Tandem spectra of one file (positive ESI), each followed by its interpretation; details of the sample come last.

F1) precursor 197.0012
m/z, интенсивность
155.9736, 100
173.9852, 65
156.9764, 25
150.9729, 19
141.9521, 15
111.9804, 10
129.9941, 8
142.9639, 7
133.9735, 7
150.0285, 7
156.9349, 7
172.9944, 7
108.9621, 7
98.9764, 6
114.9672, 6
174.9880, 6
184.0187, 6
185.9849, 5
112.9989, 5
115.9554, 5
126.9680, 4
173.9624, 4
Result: Reads as inorganic or metal-containing ion. Estimated probability 0.80. tR 255 s.

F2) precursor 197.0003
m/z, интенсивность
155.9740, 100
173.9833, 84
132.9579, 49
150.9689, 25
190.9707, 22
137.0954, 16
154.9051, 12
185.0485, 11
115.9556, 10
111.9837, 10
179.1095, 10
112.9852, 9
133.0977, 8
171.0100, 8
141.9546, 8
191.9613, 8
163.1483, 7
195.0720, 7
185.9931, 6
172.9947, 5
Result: Reads as inorganic or metal-containing ion. Estimated probability 0.80. tR 256 s.

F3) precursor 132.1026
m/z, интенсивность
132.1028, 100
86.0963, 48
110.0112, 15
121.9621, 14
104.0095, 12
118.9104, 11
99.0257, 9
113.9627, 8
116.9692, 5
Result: Tentative composition C6H14NO2+. tR 257 s.

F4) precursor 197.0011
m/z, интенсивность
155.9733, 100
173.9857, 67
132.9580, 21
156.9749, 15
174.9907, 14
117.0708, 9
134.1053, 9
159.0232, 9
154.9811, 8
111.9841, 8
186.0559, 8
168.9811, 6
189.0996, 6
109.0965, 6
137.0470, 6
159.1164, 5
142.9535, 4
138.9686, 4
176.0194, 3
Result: Reads as inorganic or metal-containing ion. Estimated probability 0.80. tR 257 s.

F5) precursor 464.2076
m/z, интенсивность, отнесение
308.0900, 100, C10H18N3O6S+ (C9H16O2 lost)
179.0472, 31, 
139.1135, 28, 
177.0312, 24, 
317.1487, 21, C17H21N2O4+ (C2H13NO4S lost)
309.0944, 19, 
162.0193, 16, 
140.1162, 13, 
464.2007, 13, C19H34N3O8S+ precursor
214.1273, 12, 
446.2054, 12, 
446.1638, 11, 
423.7856, 10, 
417.0008, 9, 
76.0212, 8, C2H6NS+
145.0585, 8, 
109.1011, 8, C8H13+
447.1981, 8, 
144.0167, 8, 
347.7029, 8, 
401.2132, 7, 
299.1459, 7, C10H23N2O8+ (C9H11NS lost)
Result: Tentatively 4-hydroxynonenal glutathione, CCCCCC(O)C(CC=O)SCC(NC(=O)CCC(N)C(=O)O)C(=O)NCC(=O)O or a related isomer (C19H33N3O8S, [M+H]+). This scan alone may not settle the call. Estimated probability 0.52. tR 258 s.
Chance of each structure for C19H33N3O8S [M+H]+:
- 4-hydroxynonenal glutathione, CCCCCC(O)C(CC=O)SCC(NC(=O)CCC(N)C(=O)O)C(=O)NCC(=O)O (20%)
- GSHNA, CCCCCC1OC(O)CC1SCC(NC(=O)CCC(N)C(=O)O)C(=O)NCC(=O)O (17%)
- other (63%)

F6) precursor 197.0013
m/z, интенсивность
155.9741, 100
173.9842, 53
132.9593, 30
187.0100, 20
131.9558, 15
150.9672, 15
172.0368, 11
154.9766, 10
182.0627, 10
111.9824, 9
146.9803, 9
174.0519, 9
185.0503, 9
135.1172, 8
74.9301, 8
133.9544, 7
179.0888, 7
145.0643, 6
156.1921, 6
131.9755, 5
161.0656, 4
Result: Reads as inorganic or metal-containing ion. Estimated probability 0.65. tR 258 s.

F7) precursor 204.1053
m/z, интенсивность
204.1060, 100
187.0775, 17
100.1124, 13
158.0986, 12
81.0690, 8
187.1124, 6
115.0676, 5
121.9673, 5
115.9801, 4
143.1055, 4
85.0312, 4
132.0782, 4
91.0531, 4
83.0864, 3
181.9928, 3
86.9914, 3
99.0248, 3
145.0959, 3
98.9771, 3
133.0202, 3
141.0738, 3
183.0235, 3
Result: Ion formula C9H18NO2S+; adduct and structure open. This scan alone may not settle the call. tR 262 s.

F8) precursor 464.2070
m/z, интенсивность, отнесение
308.0914, 100, C10H18N3O6S+ (C9H16O2 lost)
139.1116, 22, C9H15O+
446.1935, 21, C19H32N3O7S+ (H2O lost)
179.0515, 17, C10H11OS+
76.0215, 12, C2H6NS+
309.0937, 10, 
162.0188, 8, 
233.0573, 8, 
86.0981, 7, 
291.0598, 7, 
130.0478, 7, 
464.2105, 5, C19H34N3O8S+ precursor
435.0281, 5, 
93.0695, 4, C7H9+
140.1147, 4, 
145.0647, 4, C10H9O+
163.0277, 4, 
187.1156, 4, 
451.1455, 4, 
170.0209, 3, 
324.0265, 3, 
345.1453, 3, 
Result: [M+H]+ of C19H33N3O8S; probably 4-hydroxynonenal glutathione, CCCCCC(O)C(CC=O)SCC(NC(=O)CCC(N)C(=O)O)C(=O)NCC(=O)O or a near isomer. Likely class: Carboxylic acids and derivatives. Estimated probability 0.80. tR 265 s.
Chance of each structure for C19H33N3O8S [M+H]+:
- GSHNA, CCCCCC1OC(O)CC1SCC(NC(=O)CCC(N)C(=O)O)C(=O)NCC(=O)O (30%)
- 4-hydroxynonenal glutathione, CCCCCC(O)C(CC=O)SCC(NC(=O)CCC(N)C(=O)O)C(=O)NCC(=O)O (24%)
- other (46%)

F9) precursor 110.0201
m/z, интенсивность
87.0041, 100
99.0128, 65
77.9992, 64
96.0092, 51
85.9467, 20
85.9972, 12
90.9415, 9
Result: Reads as magnesium adduct ion (MgC2H4N3O+). This scan alone may not settle the call. Estimated probability 0.90. tR 266 s.

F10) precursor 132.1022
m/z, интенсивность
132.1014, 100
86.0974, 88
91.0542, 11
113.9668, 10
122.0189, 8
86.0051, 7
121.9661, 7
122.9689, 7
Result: Ion formula C6H14NO2+; adduct and structure open. This scan alone may not settle the call. tR 268 s.

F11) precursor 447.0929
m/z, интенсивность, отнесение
271.0587, 100, C15H11O5+ (C6H8O6 lost)
447.0943, 23, C21H19O11+ precursor
272.0634, 16, 
225.0560, 4, 
374.1888, 4, 
137.0648, 3, 
273.0632, 3, 
253.0494, 3, 
151.0084, 3, 
295.1577, 3, 
121.0281, 3, 
434.0679, 3, 
180.9970, 2, 
155.0993, 2, 
153.0181, 2, 
233.1187, 2, 
295.0535, 2, 
99.9855, 2, 
195.9555, 2, 
246.0423, 2, 
444.7207, 2, 
225.1671, 2, 
Result: Ion formula C21H19O11+; adduct and structure open. This scan alone may not settle the call. Estimated probability 0.95. tR 270 s.
Chance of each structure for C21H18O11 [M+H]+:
- O=C(O)C1OC(Oc2ccc(-c3coc4cc(O)cc(O)c4c3=O)cc2)C(O)C(O)C1O (8%)
- O=C(O)C1OC(Oc2cc(O)c3c(=O)c(-c4ccc(O)cc4)coc3c2)C(O)C(O)C1O (3%)
- other (89%)

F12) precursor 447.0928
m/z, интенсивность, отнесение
271.0614, 100, C15H11O5+ (C6H8O6 lost)
447.0919, 13, C21H19O11+ precursor
230.9056, 12, 
171.1118, 11, 
238.8847, 10, 
272.0595, 10, 
205.1040, 9, 
86.0963, 8, 
200.1154, 7, 
153.0727, 7, 
226.0560, 7, 
417.9695, 7, 
434.5302, 6, 
293.6878, 6, 
363.0647, 6, 
104.0471, 6, 
166.0785, 6, 
377.2026, 6, 
445.1329, 6, 
84.0784, 6, 
201.0393, 6, C8H9O6+
297.1978, 6, 
Result: Ion formula C21H19O11+; adduct and structure open. This scan alone may not settle the call. Estimated probability 0.92. tR 273 s.

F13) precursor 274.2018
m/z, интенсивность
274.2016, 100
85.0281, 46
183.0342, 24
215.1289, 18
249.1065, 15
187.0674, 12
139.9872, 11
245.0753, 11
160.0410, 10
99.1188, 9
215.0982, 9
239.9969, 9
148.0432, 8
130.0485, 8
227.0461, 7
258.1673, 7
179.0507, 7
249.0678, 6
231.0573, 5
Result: Ion formula C14H28NO4+; adduct and structure open. This scan alone may not settle the call. tR 284 s.

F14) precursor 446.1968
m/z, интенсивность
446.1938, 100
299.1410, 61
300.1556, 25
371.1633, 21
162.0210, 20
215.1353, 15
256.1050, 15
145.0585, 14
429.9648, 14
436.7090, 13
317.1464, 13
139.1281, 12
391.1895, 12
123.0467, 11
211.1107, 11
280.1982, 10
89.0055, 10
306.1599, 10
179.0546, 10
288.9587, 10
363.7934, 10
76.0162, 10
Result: Losses from the precursor: C2H5NO2 to 371.1633. tR 288 s.

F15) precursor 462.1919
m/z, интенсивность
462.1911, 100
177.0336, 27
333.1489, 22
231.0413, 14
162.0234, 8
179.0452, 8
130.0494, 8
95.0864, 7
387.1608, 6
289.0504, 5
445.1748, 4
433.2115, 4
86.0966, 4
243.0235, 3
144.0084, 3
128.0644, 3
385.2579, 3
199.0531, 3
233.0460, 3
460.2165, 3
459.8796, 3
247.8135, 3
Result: Losses from the precursor: C2H5NO2 to 387.1608, C5H7NO3 to 333.1489. tR 288 s.

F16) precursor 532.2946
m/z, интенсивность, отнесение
460.2509, 100, C26H38NO4S+ (H8O4 lost)
478.2576, 69, 
335.2289, 46, 
496.2771, 43, 
514.2802, 41, C26H44NO7S+ (H2O lost)
126.0223, 39, C2H8NO3S+
86.0965, 35, C5H12N+
353.2428, 33, 
336.2331, 29, C23H30NO+ (C3H16O7S lost)
195.1183, 29, 
211.1477, 29, C16H19+
461.2600, 29, C26H39NO4S+•
209.1274, 27, 
157.1021, 26, 
138.0613, 23, 
291.0593, 22, 
311.1880, 22, C14H31O5S+
221.1143, 21, 
317.2284, 21, C21H33S+
376.2203, 20, 
472.2582, 20, 
400.2263, 20, 
Result: Tentative composition C26H46NO8S+. Likely class: Steroids and steroid derivatives. Estimated probability 0.90. tR 293 s.
Chance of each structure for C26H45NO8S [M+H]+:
- CC(CCC(=O)NCCS(=O)(=O)O)C1CCC2(O)C3C(O)CC4CC(O)CC(O)C4(C)C3CCC12C (9%)
- CCC12CCC(O)CC1C(O)C(O)C1C3CCC(C(C)CCC(=O)NCCS(=O)(=O)O)C3C(O)CC12 (6%)
- CC(CCC(=O)NCCS(=O)(=O)O)C1CCC2C3C(O)CC4C(O)C(O)CCC4(C)C3CC(O)C12C (5%)
- CC(CC(O)C(=O)NCCS(=O)(=O)O)C1CC(O)C2C3C(O)CC4CC(O)CCC4(C)C3CCC12C (5%)
- CC(CCC(=O)NCCS(=O)(=O)O)C1CCC2C3C(O)C(O)C4CC(O)CCC4(C)C3CC(O)C12C (in silico) (4%)
- other (71%)

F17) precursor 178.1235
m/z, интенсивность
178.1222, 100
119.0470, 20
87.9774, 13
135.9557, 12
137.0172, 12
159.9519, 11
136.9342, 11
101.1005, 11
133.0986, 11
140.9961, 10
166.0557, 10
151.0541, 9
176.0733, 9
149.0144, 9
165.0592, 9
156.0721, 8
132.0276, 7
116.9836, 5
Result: Tentative composition C11H16NO+. This scan alone may not settle the call. tR 300 s.

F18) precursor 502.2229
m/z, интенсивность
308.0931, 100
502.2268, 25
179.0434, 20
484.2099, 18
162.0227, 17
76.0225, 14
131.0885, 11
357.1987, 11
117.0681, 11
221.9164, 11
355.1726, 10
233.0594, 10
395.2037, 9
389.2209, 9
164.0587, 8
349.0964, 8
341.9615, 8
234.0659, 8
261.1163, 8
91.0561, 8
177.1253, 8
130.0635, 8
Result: Losses from the precursor: H2O to 484.2099. tR 302 s.

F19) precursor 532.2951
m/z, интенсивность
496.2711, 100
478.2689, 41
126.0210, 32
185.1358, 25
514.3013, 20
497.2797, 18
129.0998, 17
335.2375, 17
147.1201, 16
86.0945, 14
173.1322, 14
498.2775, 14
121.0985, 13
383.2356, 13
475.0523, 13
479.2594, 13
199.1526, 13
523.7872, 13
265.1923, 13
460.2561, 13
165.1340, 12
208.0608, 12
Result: Tentative composition C26H46NO8S+. tR 303 s.

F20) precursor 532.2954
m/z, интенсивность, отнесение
496.2744, 100, C26H42NO6S+ (2 H2O lost)
478.2617, 51, C26H40NO5S+ (3 H2O lost)
497.2795, 32, 
126.0224, 27, C2H8NO3S+
514.2869, 21, 
498.2725, 16, 
479.2624, 14, 
460.2523, 12, C26H38NO4S+ (H8O4 lost)
516.2656, 11, 
243.1759, 10, 
466.9958, 9, 
249.1607, 9, 
512.2744, 9, 
532.2939, 9, C26H46NO8S+ precursor
226.1232, 8, C15H16NO+
159.1140, 8, 
351.2362, 8, 
335.2395, 7, C21H35OS+ (C5H11NO7 lost)
174.1383, 6, 
480.2577, 6, 
378.6849, 6, 
464.1819, 6, 
Result: Tentative composition C26H46NO8S+. Likely class: Steroids and steroid derivatives. Estimated probability 0.80. tR 305 s.
Chance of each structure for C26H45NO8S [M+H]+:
- CC(CCC(=O)NCCS(=O)(=O)O)C1CCC2(O)C3C(O)CC4CC(O)CC(O)C4(C)C3CCC12C (15%)
- CCC12CCC(O)CC1C(O)C(O)C1C3CCC(C(C)CCC(=O)NCCS(=O)(=O)O)C3C(O)CC12 (13%)
- CC(CCC(=O)NCCS(=O)(=O)O)C1CCC2C3C(O)CC4C(O)C(O)CCC4(C)C3CC(O)C12C (7%)
- other (65%)

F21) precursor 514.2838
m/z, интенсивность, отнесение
496.2735, 100, C26H42NO6S+ (H2O lost)
478.2634, 78, C26H40NO5S+ (2 H2O lost)
497.2748, 37, 
126.0196, 34, 
353.2490, 30, 
514.2863, 23, C26H44NO7S+ precursor
354.2549, 20, C24H34O2+•
175.1105, 19, C12H15O+
371.2539, 17, 
189.1261, 17, C13H17O+
394.1737, 17, 
173.1304, 16, 
479.2561, 15, 
460.2584, 13, 
496.2327, 13, 
159.1244, 12, 
480.2663, 11, 
147.1189, 11, 
211.1453, 10, 
255.1789, 10, C15H27OS+
131.0083, 9, 
175.1404, 9, 
Result: Likely formula C26H43NO7S ([M+H]+, ion C26H44NO7S+). Likely class: Steroids and steroid derivatives. Estimated probability 0.70. tR 310 s.
Chance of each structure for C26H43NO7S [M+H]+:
- 7-oxo-taurodeoxycholate, CC(CCC(=O)NCCS(=O)(=O)O)C1CCC2C3C(=O)CC4CC(O)CCC4(C)C3CC(O)C12C (21%)
- other (79%)

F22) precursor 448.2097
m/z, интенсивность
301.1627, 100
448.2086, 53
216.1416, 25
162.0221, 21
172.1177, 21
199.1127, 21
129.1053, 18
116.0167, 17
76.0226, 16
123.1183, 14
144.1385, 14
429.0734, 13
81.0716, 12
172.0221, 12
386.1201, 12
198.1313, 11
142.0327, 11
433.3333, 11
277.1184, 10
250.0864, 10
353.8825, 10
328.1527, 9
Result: Unassigned. tR 312 s.

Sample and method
Instrument: maXis
Run type: pooled QC
Study: CalTech murine model autism study
MassIVE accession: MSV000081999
